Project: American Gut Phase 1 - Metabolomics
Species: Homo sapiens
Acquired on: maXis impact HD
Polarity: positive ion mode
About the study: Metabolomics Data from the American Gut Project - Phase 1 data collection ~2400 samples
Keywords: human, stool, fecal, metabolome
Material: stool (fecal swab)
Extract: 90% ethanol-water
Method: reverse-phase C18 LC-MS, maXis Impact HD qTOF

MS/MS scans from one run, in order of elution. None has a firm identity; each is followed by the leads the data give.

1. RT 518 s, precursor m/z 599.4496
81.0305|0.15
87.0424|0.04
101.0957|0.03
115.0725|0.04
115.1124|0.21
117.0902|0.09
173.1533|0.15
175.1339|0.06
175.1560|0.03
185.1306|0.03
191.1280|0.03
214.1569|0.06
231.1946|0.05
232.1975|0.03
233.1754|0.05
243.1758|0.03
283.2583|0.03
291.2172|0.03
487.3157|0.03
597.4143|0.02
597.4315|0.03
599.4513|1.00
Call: Tentative composition C32H64NaO8+. This ion alone may not settle the call.
Annotated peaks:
- m/z 81.0305 C3H6NaO+
- m/z 101.0957 C6H13O+
- m/z 115.1124 C7H15O+
- m/z 117.0902 C6H13O2+
- m/z 173.1533 C10H21O2+
- m/z 191.1280 C9H19O4+
- m/z 231.1946 C13H27O3+
- m/z 233.1754 C12H25O4+
- m/z 291.2172 C15H31O5+
- m/z 599.4513 C32H64NaO8+ (precursor)

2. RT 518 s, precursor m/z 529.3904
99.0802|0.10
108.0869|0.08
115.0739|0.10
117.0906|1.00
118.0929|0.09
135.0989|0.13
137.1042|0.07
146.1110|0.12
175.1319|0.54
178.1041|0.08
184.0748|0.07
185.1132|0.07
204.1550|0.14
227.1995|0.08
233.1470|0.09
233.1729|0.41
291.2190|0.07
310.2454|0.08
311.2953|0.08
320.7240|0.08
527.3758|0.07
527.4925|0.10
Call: Tentative composition C33H53O5+. This scan alone may not settle the call.
Annotated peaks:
- m/z 99.0802 C6H11O+
- m/z 117.0906 C6H13O2+
- m/z 175.1319 C9H19O3+
- m/z 227.1995 C14H27O2+
- m/z 233.1729 C12H25O4+
- m/z 311.2953 C20H39O2+

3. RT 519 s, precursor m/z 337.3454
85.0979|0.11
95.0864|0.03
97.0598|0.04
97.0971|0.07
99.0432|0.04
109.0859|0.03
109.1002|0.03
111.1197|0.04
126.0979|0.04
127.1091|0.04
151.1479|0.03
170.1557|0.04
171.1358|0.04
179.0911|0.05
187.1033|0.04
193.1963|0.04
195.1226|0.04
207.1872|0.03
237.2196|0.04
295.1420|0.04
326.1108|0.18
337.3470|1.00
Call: Tentative composition C23H45O+. This scan alone may not settle the call.

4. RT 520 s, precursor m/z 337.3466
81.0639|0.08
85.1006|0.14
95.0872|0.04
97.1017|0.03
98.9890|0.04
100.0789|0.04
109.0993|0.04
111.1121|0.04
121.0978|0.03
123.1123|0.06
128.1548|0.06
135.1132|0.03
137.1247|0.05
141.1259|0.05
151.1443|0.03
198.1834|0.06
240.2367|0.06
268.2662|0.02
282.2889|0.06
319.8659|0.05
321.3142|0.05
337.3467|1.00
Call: Tentative composition C23H45O+. This scan alone may not settle the call.

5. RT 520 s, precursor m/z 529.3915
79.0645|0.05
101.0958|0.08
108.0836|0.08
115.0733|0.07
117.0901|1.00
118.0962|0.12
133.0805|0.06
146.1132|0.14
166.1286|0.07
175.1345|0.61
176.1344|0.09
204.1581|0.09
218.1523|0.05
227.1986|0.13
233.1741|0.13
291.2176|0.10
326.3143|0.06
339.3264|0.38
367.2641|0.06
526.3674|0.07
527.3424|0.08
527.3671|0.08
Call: Tentative composition C33H53O5+. This scan alone may not settle the call.
Annotated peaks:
- m/z 101.0958 C6H13O+
- m/z 117.0901 C6H13O2+
- m/z 233.1741 C12H25O4+
- m/z 291.2176 C15H31O5+
- m/z 339.3264 C22H43O2+
- m/z 367.2641 C25H35O2+

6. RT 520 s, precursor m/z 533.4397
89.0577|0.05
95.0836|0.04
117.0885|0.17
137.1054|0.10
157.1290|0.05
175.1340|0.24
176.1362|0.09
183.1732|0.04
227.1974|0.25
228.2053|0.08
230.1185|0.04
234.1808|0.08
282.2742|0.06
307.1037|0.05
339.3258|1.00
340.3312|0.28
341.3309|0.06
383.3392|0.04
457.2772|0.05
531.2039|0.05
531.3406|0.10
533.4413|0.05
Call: The ion is C30H61O7+. This scan alone may not settle the call.

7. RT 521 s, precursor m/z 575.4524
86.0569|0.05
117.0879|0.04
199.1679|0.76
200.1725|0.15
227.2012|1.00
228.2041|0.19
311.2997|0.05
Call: Tentative composition C32H63O8+. This scan alone may not settle the call.
Annotated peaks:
- m/z 199.1679 C12H23O2+
- m/z 227.2012 C14H27O2+

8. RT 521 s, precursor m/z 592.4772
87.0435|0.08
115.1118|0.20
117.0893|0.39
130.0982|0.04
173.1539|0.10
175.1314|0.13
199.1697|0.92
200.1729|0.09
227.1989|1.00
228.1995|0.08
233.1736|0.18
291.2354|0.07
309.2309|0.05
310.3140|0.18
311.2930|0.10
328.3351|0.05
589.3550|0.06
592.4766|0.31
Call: Tentative composition C32H66NO8+. This scan alone may not settle the call.
Annotated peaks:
- m/z 87.0435 C4H7O2+
- m/z 115.1118 C7H15O+
- m/z 173.1539 C10H21O2+
- m/z 199.1697 C12H23O2+
- m/z 227.1989 C14H27O2+
- m/z 233.1736 C12H25O4+
- m/z 311.2930 C20H39O2+
- m/z 592.4766 C32H66NO8+ (precursor)

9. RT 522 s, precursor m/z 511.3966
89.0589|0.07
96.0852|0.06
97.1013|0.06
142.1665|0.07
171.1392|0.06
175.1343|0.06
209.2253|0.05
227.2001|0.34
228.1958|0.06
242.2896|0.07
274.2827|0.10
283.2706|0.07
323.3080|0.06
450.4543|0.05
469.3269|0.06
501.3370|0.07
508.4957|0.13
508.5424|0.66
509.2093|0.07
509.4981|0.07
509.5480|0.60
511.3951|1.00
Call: Tentative composition C28H56NaO6+. This scan alone may not settle the call. Some main peaks are unassigned, so the spectrum may be mixed.

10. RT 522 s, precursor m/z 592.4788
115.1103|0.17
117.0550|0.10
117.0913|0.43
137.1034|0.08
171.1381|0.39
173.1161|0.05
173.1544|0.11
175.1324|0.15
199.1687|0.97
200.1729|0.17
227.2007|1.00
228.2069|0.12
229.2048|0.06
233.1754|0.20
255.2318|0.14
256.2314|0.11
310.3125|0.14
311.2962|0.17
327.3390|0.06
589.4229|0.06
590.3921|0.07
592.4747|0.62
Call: Tentative composition C32H66NO8+. This ion alone may not settle the call.
Annotated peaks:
- m/z 117.0550 C5H9O3+
- m/z 117.0913 C6H13O2+
- m/z 171.1381 C10H19O2+
- m/z 173.1161 C9H17O3+
- m/z 175.1324 C9H19O3+
- m/z 199.1687 C12H23O2+
- m/z 227.2007 C14H27O2+
- m/z 233.1754 C12H25O4+
- m/z 255.2318 C16H31O2+
- m/z 592.4747 C32H66NO8+ (precursor)

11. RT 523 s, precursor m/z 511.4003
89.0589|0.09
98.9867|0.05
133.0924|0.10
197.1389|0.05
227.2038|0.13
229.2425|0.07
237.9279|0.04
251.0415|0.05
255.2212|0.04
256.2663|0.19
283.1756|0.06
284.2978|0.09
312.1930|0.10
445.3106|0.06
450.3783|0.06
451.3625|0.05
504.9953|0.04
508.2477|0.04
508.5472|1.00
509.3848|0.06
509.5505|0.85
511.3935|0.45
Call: Tentative composition C28H56NaO6+. This scan alone may not settle the call. Some main peaks are unassigned, so the spectrum may be mixed.

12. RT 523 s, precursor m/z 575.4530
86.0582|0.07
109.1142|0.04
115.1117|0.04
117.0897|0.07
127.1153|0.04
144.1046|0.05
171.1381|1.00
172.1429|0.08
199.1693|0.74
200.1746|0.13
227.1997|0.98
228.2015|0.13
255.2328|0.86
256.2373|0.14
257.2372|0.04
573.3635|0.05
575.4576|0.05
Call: [M+H]+ of C32H62O8; a weak lead is CCCCCCCCCCCC(=O)OCCOCCOCCOCCOCCOC(=O)CCCCCCCCC or something close to it. Class: Glycerolipids.
Annotated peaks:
- m/z 115.1117 C7H15O+
- m/z 171.1381 C10H19O2+
- m/z 199.1693 C12H23O2+
- m/z 227.1997 C14H27O2+
- m/z 255.2328 C16H31O2+
Candidates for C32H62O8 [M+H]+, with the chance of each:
- CCCCCCCCCCCC(=O)OCCOCCOCCOCCOCCOC(=O)CCCCCCCCC, p=0.67
- not listed, p=0.33

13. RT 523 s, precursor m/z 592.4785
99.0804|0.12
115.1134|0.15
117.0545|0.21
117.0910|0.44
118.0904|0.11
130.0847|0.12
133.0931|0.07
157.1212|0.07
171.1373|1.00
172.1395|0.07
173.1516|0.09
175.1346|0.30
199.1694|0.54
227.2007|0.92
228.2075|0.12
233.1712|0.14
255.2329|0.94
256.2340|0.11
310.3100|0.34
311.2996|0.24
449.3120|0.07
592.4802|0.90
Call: Tentative composition C32H66NO8+. This ion alone may not settle the call.
Annotated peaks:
- m/z 99.0804 C6H11O+
- m/z 117.0545 C5H9O3+
- m/z 117.0910 C6H13O2+
- m/z 157.1212 C9H17O2+
- m/z 171.1373 C10H19O2+
- m/z 175.1346 C12H17N+•
- m/z 199.1694 C12H23O2+
- m/z 227.2007 C14H27O2+
- m/z 255.2329 C16H31O2+
- m/z 310.3100 C20H40NO+
- m/z 449.3120 C23H45O8+
- m/z 592.4802 C32H66NO8+ (precursor)

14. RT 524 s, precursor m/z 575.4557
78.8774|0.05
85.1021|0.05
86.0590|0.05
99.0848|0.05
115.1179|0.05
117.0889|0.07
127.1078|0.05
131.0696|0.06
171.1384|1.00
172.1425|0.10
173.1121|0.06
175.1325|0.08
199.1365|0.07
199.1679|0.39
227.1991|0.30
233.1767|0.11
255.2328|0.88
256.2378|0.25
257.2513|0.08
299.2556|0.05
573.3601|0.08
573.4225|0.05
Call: Tentative composition C32H63O8+.
Annotated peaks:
- m/z 131.0696 C6H11O3+
- m/z 171.1384 C10H19O2+
- m/z 175.1325 C9H19O3+
- m/z 199.1679 C12H23O2+
- m/z 227.1991 C14H27O2+
- m/z 255.2328 C16H31O2+
Candidates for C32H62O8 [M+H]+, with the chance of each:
- CCCCCCCCCCCCCC(=O)OCCOCCOCCOCCOCCOC(=O)CCCCCCC (in silico), p=0.16
- not listed, p=0.84

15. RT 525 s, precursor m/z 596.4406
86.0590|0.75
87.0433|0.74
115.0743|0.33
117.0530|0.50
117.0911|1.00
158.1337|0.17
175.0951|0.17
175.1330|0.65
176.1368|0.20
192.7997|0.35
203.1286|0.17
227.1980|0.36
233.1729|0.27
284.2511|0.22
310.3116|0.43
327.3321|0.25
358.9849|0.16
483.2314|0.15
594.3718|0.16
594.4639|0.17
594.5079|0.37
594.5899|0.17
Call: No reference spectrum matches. No confident formula. Small ions: 117.0911 C6H13O2+, 87.0433 C4H7O2+, 86.0590 C4H8NO+.
